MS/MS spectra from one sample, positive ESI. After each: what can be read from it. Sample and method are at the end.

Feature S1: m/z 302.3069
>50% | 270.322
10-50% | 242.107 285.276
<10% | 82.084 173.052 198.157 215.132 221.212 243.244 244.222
Composition C18H40NO2+; not identified further. Some main peaks are unassigned, so the spectrum may be mixed. It comes off at 8.4 min.

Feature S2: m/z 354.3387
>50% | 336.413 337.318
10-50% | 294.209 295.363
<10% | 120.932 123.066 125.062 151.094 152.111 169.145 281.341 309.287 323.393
Best ion formula, uncertain: C22H44NO2+. Some main peaks are unassigned, so the spectrum may be mixed. It comes off at 8.5 min.

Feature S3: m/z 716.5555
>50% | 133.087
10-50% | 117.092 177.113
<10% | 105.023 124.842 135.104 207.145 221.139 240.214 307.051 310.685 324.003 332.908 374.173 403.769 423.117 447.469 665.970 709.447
Best ion formula, uncertain: C36H78NO12+. The call may need more than this one scan. Confidence 0.64. It comes off at 8.5 min.
Possible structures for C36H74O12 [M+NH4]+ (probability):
  CCCCCCCCCCCCCCOCCOCCOCCOCCOCCOCCOCCOCCOCCOCCOCCO: 28%
  other: 72%
Fragment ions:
  117.092 C6H13O2+
  133.087 C6H13O3+
  177.113 C8H17O4+

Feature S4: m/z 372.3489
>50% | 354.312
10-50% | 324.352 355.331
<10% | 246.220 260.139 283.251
Best ion formula, uncertain: C22H46NO3+. A better scan would help confirm this. It comes off at 8.5 min.

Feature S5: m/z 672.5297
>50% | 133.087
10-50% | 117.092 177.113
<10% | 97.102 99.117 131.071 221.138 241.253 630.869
[M+NH4]+ of C34H70O11; a weak lead is CCCCCCCCCCCCCCOCCOCCOCCOCCOCCOCCOCCOCCOCCOCCO or something close to it. Class: Organooxygen compounds. Confidence 0.52. It comes off at 8.5 min.
Possible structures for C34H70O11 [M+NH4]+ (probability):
  CCCCCCCCCCCCCCOCCOCCOCCOCCOCCOCCOCCOCCOCCOCCO: 48%
  other: 52%
Fragment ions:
  97.102 C7H13+
  117.092 C6H13O2+
  133.087 C6H13O3+
  177.113 C8H17O4+

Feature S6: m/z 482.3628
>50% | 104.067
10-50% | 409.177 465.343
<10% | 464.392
Best ion formula, uncertain: C24H53NO6P+. It comes off at 8.4 min.

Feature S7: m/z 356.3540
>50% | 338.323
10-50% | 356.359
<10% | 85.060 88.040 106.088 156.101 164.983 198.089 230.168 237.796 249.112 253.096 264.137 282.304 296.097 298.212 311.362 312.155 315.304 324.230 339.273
Best ion formula, uncertain: C22H46NO2+. Some main peaks are unassigned, so the spectrum may be mixed. It comes off at 8.4 min.

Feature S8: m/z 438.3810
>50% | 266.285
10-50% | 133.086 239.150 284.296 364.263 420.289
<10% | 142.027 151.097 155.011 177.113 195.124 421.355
Best ion formula, uncertain: C23H52NO6+. A better scan would help confirm this. Some main peaks are unassigned, so the spectrum may be mixed. It comes off at 8.5 min.

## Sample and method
Sample origin: Homo sapiens
Mass spectrometer: LTQ Orbitrap Velos
Study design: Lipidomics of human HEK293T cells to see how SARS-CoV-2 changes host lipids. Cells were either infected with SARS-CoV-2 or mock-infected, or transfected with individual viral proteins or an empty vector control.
Time: 48 h
Material: cells
Strain: HEK293T
Title: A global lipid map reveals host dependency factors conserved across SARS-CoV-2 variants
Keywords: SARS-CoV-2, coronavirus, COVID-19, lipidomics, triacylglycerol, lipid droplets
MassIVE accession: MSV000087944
